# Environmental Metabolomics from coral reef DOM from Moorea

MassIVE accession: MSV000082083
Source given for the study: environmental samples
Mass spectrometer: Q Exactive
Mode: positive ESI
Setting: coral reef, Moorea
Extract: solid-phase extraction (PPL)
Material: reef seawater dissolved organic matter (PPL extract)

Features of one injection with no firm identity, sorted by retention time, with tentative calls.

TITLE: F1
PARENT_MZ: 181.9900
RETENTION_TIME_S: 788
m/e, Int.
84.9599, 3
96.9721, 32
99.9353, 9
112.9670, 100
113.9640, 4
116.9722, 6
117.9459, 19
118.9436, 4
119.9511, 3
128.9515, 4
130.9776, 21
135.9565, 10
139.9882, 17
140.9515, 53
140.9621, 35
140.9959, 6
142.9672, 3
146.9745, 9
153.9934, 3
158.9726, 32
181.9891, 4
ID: Likely inorganic or metal-containing ion. Confidence 0.80.

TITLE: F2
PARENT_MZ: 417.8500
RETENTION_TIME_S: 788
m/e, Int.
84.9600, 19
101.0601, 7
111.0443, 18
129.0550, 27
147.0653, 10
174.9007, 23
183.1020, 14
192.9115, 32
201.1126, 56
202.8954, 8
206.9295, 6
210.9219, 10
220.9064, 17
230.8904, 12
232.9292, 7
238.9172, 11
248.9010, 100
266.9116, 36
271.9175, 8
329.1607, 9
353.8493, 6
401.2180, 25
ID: Likely inorganic or metal-containing ion. Confidence 0.80.

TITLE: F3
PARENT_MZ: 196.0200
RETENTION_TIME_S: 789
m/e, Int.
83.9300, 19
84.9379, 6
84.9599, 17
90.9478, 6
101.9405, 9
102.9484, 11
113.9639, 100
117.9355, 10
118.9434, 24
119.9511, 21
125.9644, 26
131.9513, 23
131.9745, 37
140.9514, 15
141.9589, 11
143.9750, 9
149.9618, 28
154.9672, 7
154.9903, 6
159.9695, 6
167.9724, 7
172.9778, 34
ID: Likely inorganic or metal-containing ion. Confidence 0.80.

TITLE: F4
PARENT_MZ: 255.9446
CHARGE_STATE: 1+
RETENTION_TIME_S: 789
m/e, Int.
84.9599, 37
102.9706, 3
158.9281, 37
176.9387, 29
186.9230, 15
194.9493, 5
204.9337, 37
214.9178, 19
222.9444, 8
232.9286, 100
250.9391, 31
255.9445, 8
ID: Likely inorganic or metal-containing ion. Confidence 0.80.

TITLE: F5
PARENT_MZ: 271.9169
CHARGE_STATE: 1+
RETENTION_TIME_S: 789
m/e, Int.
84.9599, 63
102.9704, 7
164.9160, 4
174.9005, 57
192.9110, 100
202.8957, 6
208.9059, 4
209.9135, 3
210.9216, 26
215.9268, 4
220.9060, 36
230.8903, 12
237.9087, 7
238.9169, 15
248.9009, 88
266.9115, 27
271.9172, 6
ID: Likely inorganic or metal-containing ion. Confidence 0.80.

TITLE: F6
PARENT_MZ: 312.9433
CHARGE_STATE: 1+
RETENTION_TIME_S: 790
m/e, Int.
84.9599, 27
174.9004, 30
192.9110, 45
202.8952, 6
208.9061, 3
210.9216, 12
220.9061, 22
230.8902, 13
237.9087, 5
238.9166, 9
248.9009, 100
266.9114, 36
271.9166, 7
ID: Likely inorganic or metal-containing ion. Confidence 0.80.

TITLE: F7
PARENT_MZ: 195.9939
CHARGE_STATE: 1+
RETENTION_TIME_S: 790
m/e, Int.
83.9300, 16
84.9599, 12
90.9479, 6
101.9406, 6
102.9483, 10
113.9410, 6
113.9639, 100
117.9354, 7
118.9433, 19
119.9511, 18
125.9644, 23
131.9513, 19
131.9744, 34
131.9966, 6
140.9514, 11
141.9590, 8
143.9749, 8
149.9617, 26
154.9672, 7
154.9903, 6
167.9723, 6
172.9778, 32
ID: Likely inorganic or metal-containing ion. Confidence 0.80.

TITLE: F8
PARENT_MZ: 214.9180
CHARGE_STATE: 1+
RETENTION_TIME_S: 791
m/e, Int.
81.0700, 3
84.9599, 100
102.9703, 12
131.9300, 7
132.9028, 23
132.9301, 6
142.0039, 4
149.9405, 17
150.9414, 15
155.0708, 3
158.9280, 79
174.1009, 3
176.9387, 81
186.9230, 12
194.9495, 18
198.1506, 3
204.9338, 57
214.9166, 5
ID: Likely inorganic or metal-containing ion. Confidence 0.80.
